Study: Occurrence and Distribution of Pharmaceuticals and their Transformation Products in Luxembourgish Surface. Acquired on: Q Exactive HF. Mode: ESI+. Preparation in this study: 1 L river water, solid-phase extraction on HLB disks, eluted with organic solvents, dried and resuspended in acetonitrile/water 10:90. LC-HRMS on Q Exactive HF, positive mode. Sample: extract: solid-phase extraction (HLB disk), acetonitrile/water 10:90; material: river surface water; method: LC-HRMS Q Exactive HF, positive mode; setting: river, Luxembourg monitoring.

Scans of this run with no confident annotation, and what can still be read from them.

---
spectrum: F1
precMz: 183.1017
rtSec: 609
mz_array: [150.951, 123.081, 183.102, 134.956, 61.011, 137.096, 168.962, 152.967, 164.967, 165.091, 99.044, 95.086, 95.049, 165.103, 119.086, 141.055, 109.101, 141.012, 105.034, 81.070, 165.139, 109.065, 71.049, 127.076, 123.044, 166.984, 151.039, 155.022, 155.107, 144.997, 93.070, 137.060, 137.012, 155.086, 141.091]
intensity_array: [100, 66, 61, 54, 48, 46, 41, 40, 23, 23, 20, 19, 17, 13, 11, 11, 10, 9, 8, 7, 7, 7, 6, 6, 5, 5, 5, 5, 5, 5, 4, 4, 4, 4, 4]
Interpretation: Neutral losses: H2O to 165.091, CH2O2 to 137.096, C2H4O2 to 123.081, CH2O2 + H2O to 119.086. Peaks explained: 137.096 C9H13O+, 123.081 C8H11O+. Tentative composition C10H15O3+.

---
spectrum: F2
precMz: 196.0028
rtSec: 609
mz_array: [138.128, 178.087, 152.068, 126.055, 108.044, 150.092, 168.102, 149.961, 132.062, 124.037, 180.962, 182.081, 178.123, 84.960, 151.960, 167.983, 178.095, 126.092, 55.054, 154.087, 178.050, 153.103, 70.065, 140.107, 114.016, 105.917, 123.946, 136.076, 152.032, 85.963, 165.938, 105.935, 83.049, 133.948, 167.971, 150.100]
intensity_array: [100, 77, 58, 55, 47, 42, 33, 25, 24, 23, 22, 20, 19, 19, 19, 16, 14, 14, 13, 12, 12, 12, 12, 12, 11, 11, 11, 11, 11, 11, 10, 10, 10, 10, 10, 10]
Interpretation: Likely iron adduct ion: FeC4H12O5+. A better scan would help confirm this. (p = 0.95)

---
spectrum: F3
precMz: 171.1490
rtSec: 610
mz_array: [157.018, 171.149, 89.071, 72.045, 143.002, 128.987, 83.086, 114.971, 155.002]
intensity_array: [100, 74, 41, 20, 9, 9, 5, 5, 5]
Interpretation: Tentative composition C9H19N2O+.

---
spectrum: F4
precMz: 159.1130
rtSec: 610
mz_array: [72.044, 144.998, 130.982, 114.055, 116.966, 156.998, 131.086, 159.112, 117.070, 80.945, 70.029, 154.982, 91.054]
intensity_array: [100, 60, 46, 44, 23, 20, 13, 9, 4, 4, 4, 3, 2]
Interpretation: Neutral losses: C2H7N to 114.055. [M+H]+ of C7H14N2O2; best candidate, uncertain: N,N-dimethylmorpholine-4-carboxamide, CN(C)C(=O)N1CCOCC1.

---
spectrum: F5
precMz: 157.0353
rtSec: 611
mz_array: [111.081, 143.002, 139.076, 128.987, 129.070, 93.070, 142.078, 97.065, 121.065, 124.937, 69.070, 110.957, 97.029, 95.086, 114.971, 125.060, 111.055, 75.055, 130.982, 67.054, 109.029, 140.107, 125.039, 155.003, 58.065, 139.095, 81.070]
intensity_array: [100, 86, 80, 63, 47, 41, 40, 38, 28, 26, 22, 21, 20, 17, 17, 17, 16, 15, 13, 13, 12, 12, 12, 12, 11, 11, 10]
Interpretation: Tentative composition C4H13O2S2+. Another ion of the same compound would help confirm this.

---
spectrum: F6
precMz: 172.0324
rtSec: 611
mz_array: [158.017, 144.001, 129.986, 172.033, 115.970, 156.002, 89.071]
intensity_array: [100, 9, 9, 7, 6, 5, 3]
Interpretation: Reads as metal adduct ion. (p = 0.56)

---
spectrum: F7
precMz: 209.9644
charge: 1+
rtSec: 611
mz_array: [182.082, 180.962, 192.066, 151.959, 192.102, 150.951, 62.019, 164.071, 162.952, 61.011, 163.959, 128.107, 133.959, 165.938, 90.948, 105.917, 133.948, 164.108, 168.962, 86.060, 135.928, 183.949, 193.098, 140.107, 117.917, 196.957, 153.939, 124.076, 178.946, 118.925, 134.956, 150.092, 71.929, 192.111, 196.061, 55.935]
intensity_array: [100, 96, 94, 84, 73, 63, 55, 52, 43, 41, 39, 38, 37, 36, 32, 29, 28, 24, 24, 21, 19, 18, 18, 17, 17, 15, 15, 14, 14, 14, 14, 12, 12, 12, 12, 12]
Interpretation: Reads as inorganic or metal-containing ion. (p = 0.80)

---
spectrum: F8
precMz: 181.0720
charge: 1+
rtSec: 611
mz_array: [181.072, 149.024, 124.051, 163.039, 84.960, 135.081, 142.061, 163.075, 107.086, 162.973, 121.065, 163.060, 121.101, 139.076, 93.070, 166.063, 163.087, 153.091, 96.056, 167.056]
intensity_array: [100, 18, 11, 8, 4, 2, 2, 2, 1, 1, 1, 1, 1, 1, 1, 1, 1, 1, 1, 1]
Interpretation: C7H9N4O2+; most likely C7H8N4O2 as [M+H]+. No structure assigned.
